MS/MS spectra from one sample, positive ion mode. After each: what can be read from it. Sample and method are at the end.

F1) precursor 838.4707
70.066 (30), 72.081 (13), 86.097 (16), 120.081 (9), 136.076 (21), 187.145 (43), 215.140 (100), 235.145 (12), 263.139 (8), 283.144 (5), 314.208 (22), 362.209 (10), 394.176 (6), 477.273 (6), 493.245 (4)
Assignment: Ion C43H64N7O10+, likely [M+H]+ of C43H63N7O10; structure open. Eluted at 3.8 min.
Fragment ions: 70.066: C4H8N+; 72.081: C4H10N+; 86.097: C5H12N+; 120.081: C8H10N+; 136.076: C8H10NO+; 187.145: C9H19N2O2+; 215.140: C10H19N2O3+; 235.145: C13H19N2O2+; 263.139: C14H19N2O3+; 283.144: C17H19N2O2+; 314.208: C15H28N3O4+; 394.176: C22H24N3O4+

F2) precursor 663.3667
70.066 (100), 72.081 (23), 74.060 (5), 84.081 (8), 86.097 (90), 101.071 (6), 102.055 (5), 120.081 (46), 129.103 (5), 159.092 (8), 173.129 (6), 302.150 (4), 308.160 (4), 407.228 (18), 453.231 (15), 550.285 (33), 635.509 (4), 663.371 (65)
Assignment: Ion C30H52N6NaO9+, likely [M+Na]+ of C30H52N6O9; structure open. Another ion of the same compound would help confirm this. Eluted at 3.8 min.
Fragment ions: 70.066: C4H8N+; 72.081: C4H10N+; 74.060: C3H8NO+; 84.081: C5H10N+; 86.097: C5H12N+; 101.071: C4H9N2O+; 102.055: C4H8NO2+; 120.081: C8H10N+; 129.103: C6H13N2O+; 159.092: C10H11N2+; 302.150: C16H20N3O3+; 550.285: C24H41N5NaO8+ (C6H11NO lost); 663.371: precursor

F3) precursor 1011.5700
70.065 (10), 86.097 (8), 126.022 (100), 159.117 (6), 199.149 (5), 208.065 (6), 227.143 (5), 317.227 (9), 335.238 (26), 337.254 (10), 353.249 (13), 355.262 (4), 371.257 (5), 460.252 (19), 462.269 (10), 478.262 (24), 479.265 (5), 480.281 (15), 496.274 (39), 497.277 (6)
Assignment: Low-mass fragments fit 159.117 C12H15+, 86.097 C5H12N+, 70.065 C4H8N+. Eluted at 3.8 min.

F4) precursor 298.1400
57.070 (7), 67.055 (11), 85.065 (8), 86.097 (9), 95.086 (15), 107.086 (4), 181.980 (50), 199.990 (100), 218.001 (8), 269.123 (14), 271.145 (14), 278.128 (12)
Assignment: Low-mass fragments fit 95.086 C7H11+, 86.097 C5H12N+, 85.065 C5H9O+, 67.055 C5H7+, 57.070 C4H9+. Eluted at 3.8 min.

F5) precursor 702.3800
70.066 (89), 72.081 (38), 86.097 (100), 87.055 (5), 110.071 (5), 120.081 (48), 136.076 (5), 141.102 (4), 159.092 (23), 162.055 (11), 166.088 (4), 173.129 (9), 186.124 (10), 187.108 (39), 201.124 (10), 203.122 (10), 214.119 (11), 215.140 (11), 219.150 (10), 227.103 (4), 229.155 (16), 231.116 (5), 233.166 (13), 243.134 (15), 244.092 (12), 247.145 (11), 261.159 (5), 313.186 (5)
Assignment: Low-mass fragments fit 173.129 C8H17N2O2+, 159.092 C10H11N2+, 120.081 C8H10N+, 110.071 C5H8N3+, 87.055 C3H7N2O+, 86.097 C5H12N+, 72.081 C4H10N+, 70.066 C4H8N+. Often a marker: 159.092 (tryptophan immonium), 120.081 (phenylalanine immonium), 86.097 (leucine or isoleucine immonium); isomers are possible. Eluted at 3.7 min.

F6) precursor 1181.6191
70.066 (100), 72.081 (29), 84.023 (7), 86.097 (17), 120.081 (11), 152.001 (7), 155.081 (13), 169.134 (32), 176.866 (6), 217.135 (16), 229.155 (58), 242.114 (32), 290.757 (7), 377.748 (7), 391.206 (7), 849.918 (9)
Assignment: Tentative composition C56H85N12O16+. Likely class: Polypeptides. Eluted at 3.8 min.
Fragment ions: 70.066: C4H8N+; 72.081: C4H10N+; 86.097: C5H12N+; 120.081: C8H10N+; 155.081: C7H11N2O2+; 169.134: C9H17N2O+; 217.135: C13H17N2O+; 229.155: C11H21N2O3+; 242.114: C10H16N3O4+

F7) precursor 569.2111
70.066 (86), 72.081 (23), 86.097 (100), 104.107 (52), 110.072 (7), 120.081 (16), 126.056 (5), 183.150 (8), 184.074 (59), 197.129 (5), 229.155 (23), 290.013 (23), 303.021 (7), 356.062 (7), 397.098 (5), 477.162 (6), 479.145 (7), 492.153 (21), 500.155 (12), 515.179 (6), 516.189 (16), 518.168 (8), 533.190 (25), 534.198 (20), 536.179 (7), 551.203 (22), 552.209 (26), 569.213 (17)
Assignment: Precursor loses 2 H2O to 533.190. Low-mass fragments fit 120.081 C8H10N+, 110.072 C5H8N3+, 104.107 C5H14NO+, 86.097 C5H12N+, 72.081 C4H10N+, 70.066 C4H8N+. Often a marker: 120.081 (phenylalanine immonium), 104.107 (choline), 70.066 (proline immonium); isomers are possible. Eluted at 3.7 min.

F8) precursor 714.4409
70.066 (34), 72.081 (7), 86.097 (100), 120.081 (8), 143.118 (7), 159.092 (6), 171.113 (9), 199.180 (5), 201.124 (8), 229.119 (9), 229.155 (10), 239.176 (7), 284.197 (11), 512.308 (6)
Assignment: Low-mass fragments fit 171.113 C8H15N2O2+, 159.092 C10H11N2+, 143.118 C7H15N2O+, 120.081 C8H10N+, 86.097 C5H12N+, 72.081 C4H10N+, 70.066 C4H8N+. Often a marker: 86.097 (leucine or isoleucine immonium), 70.066 (proline immonium); isomers are possible. Eluted at 3.8 min.

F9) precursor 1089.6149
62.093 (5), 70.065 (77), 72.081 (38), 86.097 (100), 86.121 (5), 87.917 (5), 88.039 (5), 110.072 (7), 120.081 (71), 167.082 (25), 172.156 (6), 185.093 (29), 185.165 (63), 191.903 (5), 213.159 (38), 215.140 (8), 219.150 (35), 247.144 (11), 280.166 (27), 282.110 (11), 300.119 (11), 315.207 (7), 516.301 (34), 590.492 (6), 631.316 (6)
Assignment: Ion C52H85N10O15+, likely [M+H]+ of C52H84N10O15; structure open. Eluted at 3.8 min.
Fragment ions: 70.065: C4H8N+; 72.081: C4H10N+; 86.097: C5H12N+; 88.039: C3H6NO2+; 110.072: C5H8N3+; 120.081: C8H10N+; 167.082: C8H11N2O2+; 172.156: C7H18N5+; 185.093: C8H13N2O3+; 185.165: C10H21N2O+; 213.159: C11H21N2O2+; 215.140: C10H19N2O3+; 219.150: C13H19N2O+; 247.144: C14H19N2O2+; 280.166: C14H22N3O3+; 300.119: C12H18N3O6+; 315.207: C19H27N2O2+

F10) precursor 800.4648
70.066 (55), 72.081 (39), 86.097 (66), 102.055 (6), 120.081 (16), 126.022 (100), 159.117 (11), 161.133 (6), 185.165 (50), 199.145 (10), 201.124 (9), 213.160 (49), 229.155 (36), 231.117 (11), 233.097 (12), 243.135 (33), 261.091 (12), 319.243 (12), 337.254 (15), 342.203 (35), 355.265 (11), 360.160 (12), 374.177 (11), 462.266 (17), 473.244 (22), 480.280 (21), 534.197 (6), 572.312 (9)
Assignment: Low-mass fragments fit 161.133 C12H17+, 159.117 C12H15+, 120.081 C8H10N+, 102.055 C4H8NO2+, 86.097 C5H12N+, 72.081 C4H10N+, 70.066 C4H8N+. Often a marker: 120.081 (phenylalanine immonium), 86.097 (leucine or isoleucine immonium), 70.066 (proline immonium); isomers are possible. Eluted at 3.7 min.

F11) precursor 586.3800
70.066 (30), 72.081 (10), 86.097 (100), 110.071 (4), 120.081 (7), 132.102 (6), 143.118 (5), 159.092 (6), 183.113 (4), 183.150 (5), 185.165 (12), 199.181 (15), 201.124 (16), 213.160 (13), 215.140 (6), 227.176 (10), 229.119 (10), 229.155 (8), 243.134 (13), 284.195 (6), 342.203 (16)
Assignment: Ion C28H52N5O8+, likely [M+H]+ of C28H51N5O8; structure open. Eluted at 3.7 min.
Fragment ions: 70.066: C4H8N+; 72.081: C4H10N+; 86.097: C5H12N+; 110.071: C5H8N3+; 120.081: C8H10N+; 132.102: C6H14NO2+; 143.118: C7H15N2O+; 159.092: C10H11N2+; 183.113: C9H15N2O2+; 183.150: C10H19N2O+; 185.165: C10H21N2O+; 199.181: C11H23N2O+; 201.124: C9H17N2O3+; 213.160: C11H21N2O2+; 215.140: C10H19N2O3+; 227.176: C12H23N2O2+; 229.119: C10H17N2O4+; 229.155: C11H21N2O3+; 243.134: C11H19N2O4+; 342.203: C16H28N3O5+

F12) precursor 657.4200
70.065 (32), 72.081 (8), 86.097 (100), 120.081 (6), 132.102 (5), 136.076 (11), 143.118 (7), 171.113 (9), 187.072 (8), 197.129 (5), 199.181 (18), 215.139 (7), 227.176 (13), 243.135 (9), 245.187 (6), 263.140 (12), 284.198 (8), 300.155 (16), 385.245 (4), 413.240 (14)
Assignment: Tentative composition C31H57N6O9+. Another ion of the same compound would help confirm this. Eluted at 3.7 min.
Fragment ions: 70.065: C4H8N+; 72.081: C4H10N+; 86.097: C5H12N+; 120.081: C8H10N+; 132.102: C6H14NO2+; 136.076: C8H10NO+; 143.118: C7H15N2O+; 171.113: C8H15N2O2+; 187.072: C7H11N2O4+; 197.129: C10H17N2O2+; 199.181: C11H23N2O+; 215.139: C10H19N2O3+; 227.176: C12H23N2O2+; 245.187: C12H25N2O3+; 263.140: C14H19N2O3+; 284.198: C14H26N3O3+; 300.155: C13H22N3O5+; 413.240: C19H33N4O6+

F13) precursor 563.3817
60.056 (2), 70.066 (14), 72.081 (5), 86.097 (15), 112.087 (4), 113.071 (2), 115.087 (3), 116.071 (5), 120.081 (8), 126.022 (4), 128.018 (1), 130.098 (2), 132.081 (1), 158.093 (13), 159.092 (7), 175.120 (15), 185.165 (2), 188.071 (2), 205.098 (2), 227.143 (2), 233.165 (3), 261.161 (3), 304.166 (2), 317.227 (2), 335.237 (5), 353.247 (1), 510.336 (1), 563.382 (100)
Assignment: Tentative composition C30H51N4O6+. Eluted at 3.8 min.
Fragment ions: 70.066: C4H8N+; 72.081: C4H10N+; 86.097: C5H12N+; 112.087: C5H10N3+; 113.071: C5H9N2O+; 115.087: C5H11N2O+; 116.071: C5H10NO2+; 120.081: C8H10N+; 128.018: CH6NO6+; 130.098: C5H12N3O+; 132.081: C9H10N+; 158.093: C6H12N3O2+; 159.092: C10H11N2+; 175.120: C6H15N4O2+; 185.165: C10H21N2O+; 188.071: C11H10NO2+; 205.098: C11H13N2O2+; 227.143: C16H19O+; 233.165: C14H21N2O+; 261.161: C15H21N2O2+; 304.166: C16H22N3O3+; 353.247: C24H33O2+; 563.382: precursor

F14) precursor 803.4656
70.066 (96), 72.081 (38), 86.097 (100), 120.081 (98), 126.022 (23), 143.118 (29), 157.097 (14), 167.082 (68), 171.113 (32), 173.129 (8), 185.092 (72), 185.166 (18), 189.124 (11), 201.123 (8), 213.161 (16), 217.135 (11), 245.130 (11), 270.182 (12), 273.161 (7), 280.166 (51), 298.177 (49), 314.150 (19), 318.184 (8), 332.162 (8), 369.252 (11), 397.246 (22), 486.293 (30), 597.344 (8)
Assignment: Tentative composition C39H63N8O10+. Eluted at 3.7 min.
Fragment ions: 70.066: C4H8N+; 72.081: C4H10N+; 86.097: C5H12N+; 120.081: C8H10N+; 143.118: C7H15N2O+; 157.097: C7H13N2O2+; 167.082: C8H11N2O2+; 171.113: C8H15N2O2+; 173.129: C8H17N2O2+; 185.092: C8H13N2O3+; 185.166: C10H21N2O+; 189.124: C8H17N2O3+; 201.123: C9H17N2O3+; 213.161: C11H21N2O2+; 245.130: C14H17N2O2+; 270.182: C13H24N3O3+; 280.166: C14H22N3O3+; 298.177: C14H24N3O4+; 314.150: C17H20N3O3+; 369.252: C19H29N8+; 486.293: C22H40N5O7+

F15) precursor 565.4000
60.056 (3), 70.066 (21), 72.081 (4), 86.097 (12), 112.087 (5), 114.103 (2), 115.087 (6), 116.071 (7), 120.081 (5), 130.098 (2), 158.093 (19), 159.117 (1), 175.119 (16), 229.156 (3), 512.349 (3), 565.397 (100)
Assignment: Low-mass fragments fit 158.093 C6H12N3O2+, 130.098 C5H12N3O+, 120.081 C8H10N+, 116.071 C5H10NO2+, 115.087 C5H11N2O+, 114.103 C5H12N3+, 112.087 C5H10N3+, 86.097 C5H12N+, 72.081 C4H10N+, 70.066 C4H8N+. Often a marker: 120.081 (phenylalanine immonium), 86.097 (leucine or isoleucine immonium), 70.066 (proline immonium); isomers are possible. Eluted at 3.7 min.

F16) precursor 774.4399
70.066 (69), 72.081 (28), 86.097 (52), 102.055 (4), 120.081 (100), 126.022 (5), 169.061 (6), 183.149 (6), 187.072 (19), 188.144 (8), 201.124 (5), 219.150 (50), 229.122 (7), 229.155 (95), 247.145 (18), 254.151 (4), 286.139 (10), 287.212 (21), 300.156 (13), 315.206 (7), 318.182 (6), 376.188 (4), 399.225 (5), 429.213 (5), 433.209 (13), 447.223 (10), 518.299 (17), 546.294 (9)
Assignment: Ion C38H60N7O10+, likely [M+H]+ of C38H59N7O10; structure open. Eluted at 3.7 min.
Fragment ions: 70.066: C4H8N+; 72.081: C4H10N+; 86.097: C5H12N+; 102.055: C4H8NO2+; 120.081: C8H10N+; 169.061: C7H9N2O3+; 183.149: C10H19N2O+; 187.072: C7H11N2O4+; 188.144: C13H18N+; 201.124: C9H17N2O3+; 219.150: C13H19N2O+; 229.122: C15H17O2+; 229.155: C11H21N2O3+; 247.145: C14H19N2O2+; 254.151: C12H20N3O3+; 286.139: C10H18N6O4+•; 287.212: C18H27N2O+; 300.156: C13H22N3O5+; 315.206: C19H27N2O2+; 318.182: C17H24N3O3+; 518.299: C26H40N5O6+

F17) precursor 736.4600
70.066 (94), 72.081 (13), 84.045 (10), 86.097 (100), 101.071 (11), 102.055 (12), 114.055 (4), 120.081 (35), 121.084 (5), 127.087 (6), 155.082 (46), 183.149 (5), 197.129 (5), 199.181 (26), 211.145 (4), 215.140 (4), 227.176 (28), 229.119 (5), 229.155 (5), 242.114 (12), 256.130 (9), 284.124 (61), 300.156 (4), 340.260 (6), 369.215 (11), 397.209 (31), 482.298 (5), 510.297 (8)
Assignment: Tentative composition C36H62N7O9+. Another ion of the same compound would help confirm this. Eluted at 3.7 min.
Fragment ions: 70.066: C4H8N+; 72.081: C4H10N+; 84.045: C4H6NO+; 86.097: C5H12N+; 101.071: C4H9N2O+; 102.055: C4H8NO2+; 114.055: C5H8NO2+; 120.081: C8H10N+; 127.087: C6H11N2O+; 155.082: C7H11N2O2+; 183.149: C10H19N2O+; 197.129: C10H17N2O2+; 199.181: C11H23N2O+; 211.145: C11H19N2O2+; 215.140: C10H19N2O3+; 227.176: C12H23N2O2+; 229.155: C11H21N2O3+; 284.124: C12H18N3O5+; 300.156: C13H22N3O5+; 340.260: C18H34N3O3+; 397.209: C18H29N4O6+; 482.298: C23H40N5O6+

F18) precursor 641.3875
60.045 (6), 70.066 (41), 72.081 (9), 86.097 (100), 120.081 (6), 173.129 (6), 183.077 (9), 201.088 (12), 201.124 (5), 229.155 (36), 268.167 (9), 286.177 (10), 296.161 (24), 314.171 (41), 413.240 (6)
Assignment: Ion C30H53N6O9+, likely [M+H]+ of C30H52N6O9; structure open. Eluted at 3.8 min.
Fragment ions: 60.045: C2H6NO+; 70.066: C4H8N+; 72.081: C4H10N+; 86.097: C5H12N+; 120.081: C8H10N+; 173.129: C8H17N2O2+; 183.077: C8H11N2O3+; 201.088: C8H13N2O4+; 201.124: C9H17N2O3+; 229.155: C11H21N2O3+; 268.167: C13H22N3O3+; 286.177: C13H24N3O4+; 296.161: C14H22N3O4+; 314.171: C14H24N3O5+; 413.240: C19H33N4O6+

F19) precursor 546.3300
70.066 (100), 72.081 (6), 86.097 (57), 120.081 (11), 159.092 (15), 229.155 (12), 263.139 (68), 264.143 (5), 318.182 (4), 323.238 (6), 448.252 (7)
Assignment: Ion C28H44N5O6+, likely [M+H]+ of C28H43N5O6; structure open. Likely class: Polypeptides. Eluted at 3.7 min.
Fragment ions: 70.066: C4H8N+; 72.081: C4H10N+; 86.097: C5H12N+; 120.081: C8H10N+; 159.092: C10H11N2+; 229.155: C11H21N2O3+; 263.139: C14H19N2O3+; 318.182: C17H24N3O3+; 323.238: C23H31O+

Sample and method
Species: Mus musculus
Acquired on: Q Exactive
Extract: methanol-water (1:1)
Method: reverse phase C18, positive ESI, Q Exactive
Title: ABX 3D Mouse Plates 1-16
MassIVE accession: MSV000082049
